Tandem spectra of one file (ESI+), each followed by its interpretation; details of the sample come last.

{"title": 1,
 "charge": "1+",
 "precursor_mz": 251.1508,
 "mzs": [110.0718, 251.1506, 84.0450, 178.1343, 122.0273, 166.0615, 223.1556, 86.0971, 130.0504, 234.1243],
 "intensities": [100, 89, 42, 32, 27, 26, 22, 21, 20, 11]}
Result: Best ion formula, uncertain: C12H19N4O2+. Likely class: Carboxylic acids and derivatives. Retention 1.0 min.
Annotated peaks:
- 251.1506 = precursor
- 234.1243 = C12H16N3O2+ (NH3 lost)
- 223.1556 = C11H19N4O+ (CO lost)
- 178.1343 = C10H16N3+ (C2H3NO2 lost)
- 166.0615 = C7H8N3O2+ (C5H11N lost)
- 110.0718 = C5H8N3+
- 86.0971 = C5H12N+
- 84.0450 = C4H6NO+

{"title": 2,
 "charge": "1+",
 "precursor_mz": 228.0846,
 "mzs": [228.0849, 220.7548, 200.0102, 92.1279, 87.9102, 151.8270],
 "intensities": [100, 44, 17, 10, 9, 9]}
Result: The ion is C8H15NNaO5+. This ion alone may not settle the call. Retention 1.3 min.

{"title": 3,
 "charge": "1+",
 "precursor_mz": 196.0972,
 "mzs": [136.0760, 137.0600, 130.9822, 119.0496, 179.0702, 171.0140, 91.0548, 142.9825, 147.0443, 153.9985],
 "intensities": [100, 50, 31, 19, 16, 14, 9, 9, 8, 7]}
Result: Tentatively Tyrosine methyl ester, COC(=O)C(N)Cc1ccc(O)cc1 (C10H13NO3, [M+H]+). Likely class: Carboxylic acids and derivatives. Retention 1.4 min.
Annotated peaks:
- 179.0702 = C10H11O3+ (NH3 lost)
- 147.0443 = C9H7O2+ (CH7NO lost)
- 137.0600 = C8H9O2+ (C2H5NO lost)
- 136.0760 = C8H10NO+ (C2H4O2 lost)
- 119.0496 = C8H7O+ (C2H7NO2 lost)
- 91.0548 = C7H7+
Ranked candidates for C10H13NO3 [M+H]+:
- Tyrosine methyl ester, COC(=O)C(N)Cc1ccc(O)cc1: 0.55
- methyl 2-amino-3-(2-hydroxyphenyl)propanoate, COC(=O)C(N)Cc1ccccc1O: 0.03
- something else: 0.42

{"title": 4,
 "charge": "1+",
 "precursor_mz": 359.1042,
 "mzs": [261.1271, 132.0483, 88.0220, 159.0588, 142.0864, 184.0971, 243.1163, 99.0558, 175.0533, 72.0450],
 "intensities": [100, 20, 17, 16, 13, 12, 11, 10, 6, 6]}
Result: [M+H]+ of C11H23N2O7PS, probably Phosphopantetheine, CC(C)(COP(=O)(O)O)C(O)C(=O)NCCC(=O)NCCS. Likely class: Organic phosphoric acids and derivatives. Retention 2.3 min.
Annotated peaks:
- 261.1271 = C11H21N2O3S+ (H3PO4 lost)
- 184.0971 = C9H14NO3+
- 159.0588 = C6H11N2OS+
- 142.0864 = C7H12NO2+
- 132.0483 = C5H10NOS+
- 99.0558 = C4H7N2O+
- 88.0220 = C3H6NS+
- 72.0450 = C3H6NO+
Ranked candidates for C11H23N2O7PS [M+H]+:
- Phosphopantetheine, CC(C)(COP(=O)(O)O)C(O)C(=O)NCCC(=O)NCCS: 0.79
- something else: 0.21

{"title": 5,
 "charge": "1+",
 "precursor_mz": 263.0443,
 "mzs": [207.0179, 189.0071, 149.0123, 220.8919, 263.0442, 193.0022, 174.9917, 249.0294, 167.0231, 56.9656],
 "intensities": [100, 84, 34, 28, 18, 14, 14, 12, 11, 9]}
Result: Reads as metal adduct ion. Retention 1.9 min.

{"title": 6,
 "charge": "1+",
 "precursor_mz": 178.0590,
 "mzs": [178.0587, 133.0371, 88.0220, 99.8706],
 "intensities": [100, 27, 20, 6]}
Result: Likely formula C6H9N3O2 ([M+Na]+, ion C6H9N3NaO2+). Retention 0.8 min.
Annotated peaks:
- 178.0587 = precursor
- 133.0371 = C5H6N2NaO+ (CH3NO lost)
Ranked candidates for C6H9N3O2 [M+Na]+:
- histidine, NC(Cc1c[nH]cn1)C(=O)O: 0.38
- something else: 0.62

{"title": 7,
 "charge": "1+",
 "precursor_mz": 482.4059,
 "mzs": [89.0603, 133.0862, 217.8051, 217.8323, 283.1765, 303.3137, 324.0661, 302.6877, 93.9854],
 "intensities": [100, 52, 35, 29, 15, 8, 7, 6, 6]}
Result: Likely formula C25H52O7 ([M+NH4]+, ion C25H56NO7+). Likely class: Organooxygen compounds. This scan alone may not settle the call. Retention 12.3 min.
Annotated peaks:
- 283.1765 = C12H27O7+
Ranked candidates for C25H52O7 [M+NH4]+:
- CCCCCCCCCCCCCOCCOCCOCCOCCOCCOCCO: 0.25
- CCCCCCCCCCCC(C)OCCOCCOCCOCCOCCOCCO (in silico): 0.05
- something else: 0.70

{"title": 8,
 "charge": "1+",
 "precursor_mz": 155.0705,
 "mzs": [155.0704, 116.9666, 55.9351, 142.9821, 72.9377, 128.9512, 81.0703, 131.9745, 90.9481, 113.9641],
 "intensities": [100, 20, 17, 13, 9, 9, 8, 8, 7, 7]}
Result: Best ion formula, uncertain: C8H11O3+. The call may need more than this one scan. Retention 6.0 min.

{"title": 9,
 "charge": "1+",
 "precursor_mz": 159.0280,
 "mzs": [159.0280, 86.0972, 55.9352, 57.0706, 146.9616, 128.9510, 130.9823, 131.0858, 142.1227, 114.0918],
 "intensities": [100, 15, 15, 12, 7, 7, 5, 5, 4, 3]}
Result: The ion is C5H4N4NaO+. This ion alone may not settle the call. Retention 1.2 min.

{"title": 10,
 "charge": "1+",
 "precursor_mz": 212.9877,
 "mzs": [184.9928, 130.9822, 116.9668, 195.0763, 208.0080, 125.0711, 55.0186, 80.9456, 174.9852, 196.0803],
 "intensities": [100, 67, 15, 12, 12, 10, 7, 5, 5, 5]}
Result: Precursor loses CO to 184.9928. Retention 1.3 min.

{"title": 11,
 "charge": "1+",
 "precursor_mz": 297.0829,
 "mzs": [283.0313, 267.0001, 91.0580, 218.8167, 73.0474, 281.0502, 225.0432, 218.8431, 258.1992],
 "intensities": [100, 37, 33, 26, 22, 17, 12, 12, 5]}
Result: Likely iron adduct ion: FeC10H25O4S+. Retention 1.4 min.

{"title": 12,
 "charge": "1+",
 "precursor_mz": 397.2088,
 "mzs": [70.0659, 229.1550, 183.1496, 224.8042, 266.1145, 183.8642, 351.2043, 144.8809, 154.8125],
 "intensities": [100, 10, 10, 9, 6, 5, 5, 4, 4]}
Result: Likely formula C18H28N4O6 ([M+H]+, ion C18H29N4O6+). Likely class: Polypeptides. Retention 4.4 min.
Annotated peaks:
- 351.2043 = C17H27N4O4+ (CH2O2 lost)
- 266.1145 = C12H16N3O4+
- 229.1550 = C11H21N2O3+
- 183.1496 = C10H19N2O+
- 70.0659 = C4H8N+
Ranked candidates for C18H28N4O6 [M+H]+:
- CCC(C)C(NC(=O)C1CCCN1C(=O)CNC(=O)C1CCC(=O)N1)C(=O)O (in silico): 0.11
- CC(C)CC(NC(=O)C1CCCN1C(=O)CNC(=O)C1CCC(=O)N1)C(=O)O (in silico): 0.03
- something else: 0.86

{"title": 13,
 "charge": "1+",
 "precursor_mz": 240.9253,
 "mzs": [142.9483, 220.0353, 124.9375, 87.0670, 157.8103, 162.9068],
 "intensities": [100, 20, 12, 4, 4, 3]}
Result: Reads as inorganic or metal-containing ion. Retention 1.1 min.

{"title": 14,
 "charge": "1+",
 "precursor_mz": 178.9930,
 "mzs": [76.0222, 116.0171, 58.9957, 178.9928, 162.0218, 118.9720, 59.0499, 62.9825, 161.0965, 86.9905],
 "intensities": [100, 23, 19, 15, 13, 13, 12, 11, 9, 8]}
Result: Precursor loses C2H4O2 to 118.9720. Retention 1.2 min.

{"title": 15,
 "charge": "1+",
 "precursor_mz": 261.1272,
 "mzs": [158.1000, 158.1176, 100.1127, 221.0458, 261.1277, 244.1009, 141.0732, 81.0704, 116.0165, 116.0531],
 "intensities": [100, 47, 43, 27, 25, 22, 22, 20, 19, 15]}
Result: [M+H]+ of C11H20N2O3S; a weak lead is 2-[(2-pentyl-1,3-thiazolidine-4-carbonyl)amino]acetic acid, CCCCCC1NC(C(=O)NCC(=O)O)CS1 or something close to it. Likely class: Carboxylic acids and derivatives. Retention 5.7 min.
Annotated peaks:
- 261.1277 = precursor
- 244.1009 = C11H18NO3S+ (NH3 lost)
- 158.1176 = C8H16NO2+
- 158.1000 = C8H16NS+
- 141.0732 = C8H13S+
- 116.0531 = C5H10NS+
- 116.0165 = C4H6NOS+
- 100.1127 = C6H14N+
- 81.0704 = C6H9+
Ranked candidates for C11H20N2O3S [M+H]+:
- 2-[(2-pentyl-1,3-thiazolidine-4-carbonyl)amino]acetic acid, CCCCCC1NC(C(=O)NCC(=O)O)CS1: 0.66
- something else: 0.34

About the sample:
Source: Escherichia coli
Instrument: Q Exactive HF
Genotype: wild type
Treatment: CutA protein flow injection
Extract: 20% methanol
Dataset: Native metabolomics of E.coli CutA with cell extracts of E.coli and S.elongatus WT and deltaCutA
Keywords: CutA, native metabolomics
MassIVE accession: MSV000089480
